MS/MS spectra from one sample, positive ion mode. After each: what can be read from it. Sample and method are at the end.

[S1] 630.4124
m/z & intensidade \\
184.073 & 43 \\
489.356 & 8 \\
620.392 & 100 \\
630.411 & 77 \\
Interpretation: Ion formula probably C33H61NO8P+. It comes off at 135 s.

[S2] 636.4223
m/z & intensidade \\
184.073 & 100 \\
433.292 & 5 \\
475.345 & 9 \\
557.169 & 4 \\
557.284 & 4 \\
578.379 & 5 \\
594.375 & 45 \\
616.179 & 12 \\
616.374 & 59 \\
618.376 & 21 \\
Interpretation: Precursor loses C3H6 to 594.375. Fragments: 594.375 C29H57NO9P+, 578.379 C29H57NO8P+, 475.345 C29H47O5+. Ion formula probably C32H63NO9P+. Estimated probability 0.55. It comes off at 126 s.

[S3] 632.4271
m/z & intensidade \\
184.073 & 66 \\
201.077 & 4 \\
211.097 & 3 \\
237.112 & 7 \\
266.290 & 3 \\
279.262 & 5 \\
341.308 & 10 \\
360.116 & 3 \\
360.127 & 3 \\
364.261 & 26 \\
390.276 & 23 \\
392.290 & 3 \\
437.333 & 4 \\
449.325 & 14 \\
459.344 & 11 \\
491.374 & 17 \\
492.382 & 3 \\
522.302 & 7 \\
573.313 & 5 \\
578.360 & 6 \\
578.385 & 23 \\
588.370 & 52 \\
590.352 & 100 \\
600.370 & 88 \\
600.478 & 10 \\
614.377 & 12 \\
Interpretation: Ion formula probably C33H63NO8P+. It comes off at 143 s.

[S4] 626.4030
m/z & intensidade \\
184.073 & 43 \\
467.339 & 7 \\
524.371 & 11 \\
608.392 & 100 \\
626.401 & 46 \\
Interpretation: Precursor loses H2O to 608.392. Ion formula probably C30H61NO10P+. This ion alone may not settle the call. Estimated probability 0.67. It comes off at 146 s.

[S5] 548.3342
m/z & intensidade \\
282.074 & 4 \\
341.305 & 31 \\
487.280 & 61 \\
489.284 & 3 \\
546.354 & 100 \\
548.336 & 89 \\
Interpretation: Composition C27H51NO8P+; not identified further. This ion alone may not settle the call. It comes off at 145 s.

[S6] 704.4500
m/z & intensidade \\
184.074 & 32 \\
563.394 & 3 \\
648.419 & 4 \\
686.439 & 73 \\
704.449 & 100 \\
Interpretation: Precursor loses H2O to 686.439. Candidate ion formulas, none certain: C43H62NO7+ (83% of fragment height). The first would be C43H61NO7 as [M+H]+. It comes off at 146 s.

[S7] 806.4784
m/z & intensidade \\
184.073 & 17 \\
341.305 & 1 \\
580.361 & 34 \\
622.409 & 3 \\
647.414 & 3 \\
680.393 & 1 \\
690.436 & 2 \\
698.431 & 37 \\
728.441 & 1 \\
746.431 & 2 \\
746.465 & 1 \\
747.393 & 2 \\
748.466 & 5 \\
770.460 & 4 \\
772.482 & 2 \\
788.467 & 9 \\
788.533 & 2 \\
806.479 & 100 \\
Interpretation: Precursor loses H2O to 788.467, 2 H2O to 770.460. It comes off at 124 s.

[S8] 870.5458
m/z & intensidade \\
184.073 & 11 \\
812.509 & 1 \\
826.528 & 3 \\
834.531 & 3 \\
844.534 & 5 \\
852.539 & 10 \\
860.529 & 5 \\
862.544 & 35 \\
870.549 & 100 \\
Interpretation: Precursor loses H2O to 852.539. Ion formula probably C46H81NO12P+. It comes off at 139 s.

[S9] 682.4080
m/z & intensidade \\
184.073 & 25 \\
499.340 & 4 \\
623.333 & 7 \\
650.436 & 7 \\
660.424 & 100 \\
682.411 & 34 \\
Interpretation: Ion formula probably C34H62NNaO9P+. This ion alone may not settle the call. Much of the strong signal is not assigned to this ion. It comes off at 131 s.

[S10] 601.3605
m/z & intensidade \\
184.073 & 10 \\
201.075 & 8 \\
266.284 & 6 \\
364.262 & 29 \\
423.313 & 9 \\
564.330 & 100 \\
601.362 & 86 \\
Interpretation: Candidate ion formulas, none certain: C35H50N2NaO5+ (100% of fragment height). It comes off at 133 s.

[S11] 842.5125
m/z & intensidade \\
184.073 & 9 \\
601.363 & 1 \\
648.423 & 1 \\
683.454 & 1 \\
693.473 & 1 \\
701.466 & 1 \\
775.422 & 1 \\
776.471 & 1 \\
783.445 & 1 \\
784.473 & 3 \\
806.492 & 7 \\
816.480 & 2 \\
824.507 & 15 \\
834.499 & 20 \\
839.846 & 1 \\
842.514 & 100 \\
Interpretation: Precursor loses H2O to 824.507, 2 H2O to 806.492. It comes off at 134 s.

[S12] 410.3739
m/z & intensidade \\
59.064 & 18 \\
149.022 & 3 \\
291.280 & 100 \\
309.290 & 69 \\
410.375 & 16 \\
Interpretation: Candidate ion formulas, none certain: C24H48N3O2+ (79% of fragment height). It comes off at 145 s.

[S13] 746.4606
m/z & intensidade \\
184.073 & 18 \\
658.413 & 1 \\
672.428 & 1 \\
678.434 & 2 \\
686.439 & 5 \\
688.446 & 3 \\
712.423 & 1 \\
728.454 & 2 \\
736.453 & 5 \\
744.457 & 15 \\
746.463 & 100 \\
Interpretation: Precursor loses H2O to 728.454, C2H4O2 to 686.439. It comes off at 141 s.

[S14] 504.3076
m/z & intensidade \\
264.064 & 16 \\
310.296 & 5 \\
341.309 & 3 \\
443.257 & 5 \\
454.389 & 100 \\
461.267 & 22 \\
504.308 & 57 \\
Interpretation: Ion formula probably C23H48NNaO7P+. This scan alone may not settle the call. Much of the strong signal is not assigned to this ion. It comes off at 147 s.

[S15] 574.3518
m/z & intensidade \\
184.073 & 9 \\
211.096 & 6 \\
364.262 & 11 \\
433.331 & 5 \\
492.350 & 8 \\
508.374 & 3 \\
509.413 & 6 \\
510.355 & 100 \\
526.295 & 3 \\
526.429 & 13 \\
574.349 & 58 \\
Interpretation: Candidate ion formulas, none certain: C36H48NO5+ (64% of fragment height). It comes off at 130 s.

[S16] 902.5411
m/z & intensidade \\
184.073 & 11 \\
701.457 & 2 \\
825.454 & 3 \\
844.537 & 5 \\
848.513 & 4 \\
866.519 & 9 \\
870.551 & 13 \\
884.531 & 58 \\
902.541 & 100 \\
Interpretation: Precursor loses H2O to 884.531, 2 H2O to 866.519. It comes off at 139 s.

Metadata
Sample origin: Rattus norvegicus
Preparation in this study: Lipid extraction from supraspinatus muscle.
Run details: time: 0 days after surgery; setting: left shoulder; material: supraspinatus muscle; health: rotator cuff tear
Data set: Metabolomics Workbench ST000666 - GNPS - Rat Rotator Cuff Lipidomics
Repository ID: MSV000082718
